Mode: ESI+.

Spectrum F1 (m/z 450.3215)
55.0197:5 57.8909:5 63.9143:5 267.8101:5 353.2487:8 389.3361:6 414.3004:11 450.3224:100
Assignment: Peaks explained: 414.3004 C26H40NO3+, 353.2487 C24H33O2+. Tentatively glycodeoxycholic acid, CC(CCC(=O)NCC(=O)O)C1CCC2C3CCC4CC(O)CCC4(C)C3CC(O)C12C or a related isomer (C26H43NO5, [M+H]+). Elutes at 3.9 min.

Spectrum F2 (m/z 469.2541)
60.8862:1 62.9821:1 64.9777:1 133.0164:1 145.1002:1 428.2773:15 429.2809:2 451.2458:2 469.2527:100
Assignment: Formula candidates: C23H42KO7+ 0.09. Elutes at 3.9 min.

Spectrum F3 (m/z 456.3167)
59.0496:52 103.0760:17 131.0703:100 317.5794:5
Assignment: Assigned ions: 131.0703 C6H11O3+, 103.0760 C5H11O2+, 59.0496 C3H7O+. Likely formula C21H42O9 ([M+NH4]+, ion C21H46NO9+). Likely class: Organooxygen compounds. Estimated probability 0.99. Elutes at 4.3 min.
Candidates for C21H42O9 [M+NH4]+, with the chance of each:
0.15 CC(O)COC(C)COC(C)COC(C)COC(C)COC(C)COC(C)C(=O)O (in silico)
0.05 CC(O)COC(C)COC(C)COC(C)COC(C)COC(C)COCCC(=O)O
0.80 none of these

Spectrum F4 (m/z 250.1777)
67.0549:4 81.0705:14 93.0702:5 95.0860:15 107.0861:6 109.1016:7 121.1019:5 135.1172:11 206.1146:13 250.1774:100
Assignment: Likely formula C13H25NO2 ([M+Na]+, ion C13H25NNaO2+). Another ion of the same compound would help confirm this. Estimated probability 0.78. Elutes at 4.7 min.

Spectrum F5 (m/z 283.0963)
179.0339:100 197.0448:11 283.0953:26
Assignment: Likely formula C17H14O4 ([M+H]+, ion C17H15O4+). Estimated probability 0.88. Elutes at 4.8 min.

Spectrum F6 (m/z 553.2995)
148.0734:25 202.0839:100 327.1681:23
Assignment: Formula candidates: C28H42N4NaO6+ 0.10. Elutes at 5.3 min.

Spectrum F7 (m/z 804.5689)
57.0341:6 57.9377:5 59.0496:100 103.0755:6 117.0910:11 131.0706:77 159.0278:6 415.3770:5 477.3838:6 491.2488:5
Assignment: Ion formula probably C39H82NO15+. Estimated probability 0.69. Elutes at 6.1 min.
Candidates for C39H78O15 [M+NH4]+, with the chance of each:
0.11 CC(O)COC(C)COC(C)COC(C)COC(C)COC(C)COC(C)COC(C)COC(C)COC(C)COC(C)COC(C)COC(C)C(=O)O (in silico)
0.06 CC(O)COC(C)COC(C)COC(C)COC(C)COC(C)COC(C)COC(C)COC(C)COC(C)COC(C)COC(C)COCCC(=O)O
0.83 none of these

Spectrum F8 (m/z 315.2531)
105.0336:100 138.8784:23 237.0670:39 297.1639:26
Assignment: Likely formula C18H34O4 ([M+H]+, ion C18H35O4+). Estimated probability 0.70. Elutes at 6.6 min.
Candidates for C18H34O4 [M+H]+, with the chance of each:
0.32 Dibutyl sebacate, CCCCOC(=O)CCCCCCCCC(=O)OCCCC
0.68 none of these

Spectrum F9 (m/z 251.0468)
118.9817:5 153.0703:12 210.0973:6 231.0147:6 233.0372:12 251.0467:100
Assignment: Assigned ions: 233.0372 C12H10O3P+, 153.0703 C12H9+. Ion formula probably C12H12O4P+. Estimated probability 0.67. Elutes at 7.5 min.
Candidates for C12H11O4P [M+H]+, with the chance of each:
0.33 (4-phenylphenyl) dihydrogen phosphate, O=P(O)(O)Oc1ccc(-c2ccccc2)cc1
0.03 (4-phenoxyphenyl)phosphonic acid, O=P(O)(O)c1ccc(Oc2ccccc2)cc1
0.64 none of these

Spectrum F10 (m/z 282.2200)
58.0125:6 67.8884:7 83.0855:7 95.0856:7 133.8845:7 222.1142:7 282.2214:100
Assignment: Ion formula probably C20H28N+. This scan alone may not settle the call. Elutes at 8.1 min.

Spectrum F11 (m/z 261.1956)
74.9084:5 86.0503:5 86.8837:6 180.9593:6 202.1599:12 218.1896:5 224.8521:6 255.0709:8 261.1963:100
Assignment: Assigned ions: 218.1896 C15H24N+, 202.1599 C14H20N+. Ion formula probably C16H25N2O+. Elutes at 8.7 min.

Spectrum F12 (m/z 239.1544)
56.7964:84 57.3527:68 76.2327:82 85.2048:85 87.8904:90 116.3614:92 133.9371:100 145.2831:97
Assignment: Ion formula probably C16H19N2+. Another ion of the same compound would help confirm this. Some main peaks are unassigned, so the spectrum may be mixed. Elutes at 8.9 min.

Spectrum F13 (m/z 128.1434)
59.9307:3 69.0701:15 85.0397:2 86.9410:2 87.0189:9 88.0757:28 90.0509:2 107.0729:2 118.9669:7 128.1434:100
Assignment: Ion formula C8H18N+; adduct and structure open. Elutes at 9.2 min.

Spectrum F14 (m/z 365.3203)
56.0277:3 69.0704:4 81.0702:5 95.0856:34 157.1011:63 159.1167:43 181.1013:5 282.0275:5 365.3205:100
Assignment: Ion formula probably C27H41+. This scan alone may not settle the call. Estimated probability 0.76. Elutes at 9.7 min.

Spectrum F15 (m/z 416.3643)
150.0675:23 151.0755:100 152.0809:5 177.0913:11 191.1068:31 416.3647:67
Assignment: Formula candidates: C24H51NO2P+ 0.09. Elutes at 9.9 min.

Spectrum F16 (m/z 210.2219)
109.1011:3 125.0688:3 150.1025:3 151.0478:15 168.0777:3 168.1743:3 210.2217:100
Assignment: Losses from the precursor: C3H6 to 168.1743. By mass alone: 168.1743 C11H22N+, 109.1011 C8H13+. Elutes at 11.8 min.

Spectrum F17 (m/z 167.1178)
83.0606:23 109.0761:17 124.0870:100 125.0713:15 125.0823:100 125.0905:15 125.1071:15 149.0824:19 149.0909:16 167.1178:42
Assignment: Losses from the precursor: C2H2O to 125.1071, C3H6 to 125.0713. By mass alone: 125.1071 C7H13N2+, 125.0823 C5H9N4+, 125.0713 C6H9N2O+, 124.0870 C6H10N3+, 109.0761 C6H9N2+, 83.0606 C4H7N2+. Elutes at 11.8 min.

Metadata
Organism or sample type: Rattus
Instrument: Q Exactive
Preparation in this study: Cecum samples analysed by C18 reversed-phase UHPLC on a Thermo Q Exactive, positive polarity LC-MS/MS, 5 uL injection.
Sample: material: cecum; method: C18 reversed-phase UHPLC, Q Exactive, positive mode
Project: SEED - Rat Cecum
Repository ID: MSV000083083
